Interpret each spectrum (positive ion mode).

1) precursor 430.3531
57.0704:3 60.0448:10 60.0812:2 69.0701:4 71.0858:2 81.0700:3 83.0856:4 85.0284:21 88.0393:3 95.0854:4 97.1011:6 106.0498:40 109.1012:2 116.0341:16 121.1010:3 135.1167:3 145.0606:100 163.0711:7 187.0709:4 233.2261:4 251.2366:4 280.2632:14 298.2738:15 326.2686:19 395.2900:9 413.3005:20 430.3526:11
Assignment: Low-mass fragments fit 145.0606 C5H9N2O3+, 116.0341 C4H6NO3+, 106.0498 C3H8NO3+, 97.1011 C7H13+, 85.0284 C4H5O2+, 60.0448 C2H6NO+. Possible markers: 85.0284 (the acylcarnitine marker). Formula: undetermined. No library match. RT 6.3 min.

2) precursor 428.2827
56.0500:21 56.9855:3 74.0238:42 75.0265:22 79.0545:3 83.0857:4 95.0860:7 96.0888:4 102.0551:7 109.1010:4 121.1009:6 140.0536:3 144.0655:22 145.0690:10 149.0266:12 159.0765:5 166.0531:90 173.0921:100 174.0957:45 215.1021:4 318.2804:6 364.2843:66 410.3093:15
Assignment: Tentative composition C23H42NO4S+. RT 6.5 min.
Peak assignments: 364.2843: C22H38NO3+ loss of CH4OS; 166.0531: C5H12NO3S+; 149.0266: C5H9O3S+; 144.0655: C6H10NO3+; 102.0551: C4H8NO2+; 95.0860: C7H11+; 83.0857: C6H11+; 75.0265: C3H7S+; 74.0238: C2H4NO2+; 56.0500: C3H6N+

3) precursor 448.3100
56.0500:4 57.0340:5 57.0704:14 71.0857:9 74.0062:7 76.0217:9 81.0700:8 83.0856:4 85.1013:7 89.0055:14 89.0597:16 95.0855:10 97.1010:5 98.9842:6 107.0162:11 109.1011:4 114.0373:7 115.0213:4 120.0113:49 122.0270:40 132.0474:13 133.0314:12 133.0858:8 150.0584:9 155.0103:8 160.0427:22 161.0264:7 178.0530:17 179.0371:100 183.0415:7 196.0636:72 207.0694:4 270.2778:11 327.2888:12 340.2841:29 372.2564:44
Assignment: Tentative composition C23H46NO5S+. This ion alone may not settle the call. RT 7.2 min.
Peak assignments: 372.2564: C20H38NO3S+ loss of C3H8O2; 340.2841: C20H38NO3+; 327.2888: C20H39O3+; 207.0694: C8H15O4S+; 196.0636: C6H14NO4S+; 179.0371: C6H11O4S+; 178.0530: C6H12NO3S+; 161.0264: C6H9O3S+; 160.0427: C6H10NO2S+; 150.0584: C5H12NO2S+; 133.0314: C5H9O2S+; 132.0474: C5H10NOS+; 122.0270: C3H8NO2S+; 120.0113: C3H6NO2S+; 114.0373: C5H8NS+; 109.1011: C8H13+; 107.0162: C3H7O2S+; 97.1010: C7H13+; 95.0855: C7H11+; 89.0055: C3H5OS+; 85.1013: C6H13+; 83.0856: C6H11+; 81.0700: C6H9+; 76.0217: C2H6NS+; 74.0062: C2H4NS+; 71.0857: C5H11+; 57.0704: C4H9+; 57.0340: C3H5O+

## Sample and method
Source given for the study: environmental samples
MS platform: Q Exactive
Method: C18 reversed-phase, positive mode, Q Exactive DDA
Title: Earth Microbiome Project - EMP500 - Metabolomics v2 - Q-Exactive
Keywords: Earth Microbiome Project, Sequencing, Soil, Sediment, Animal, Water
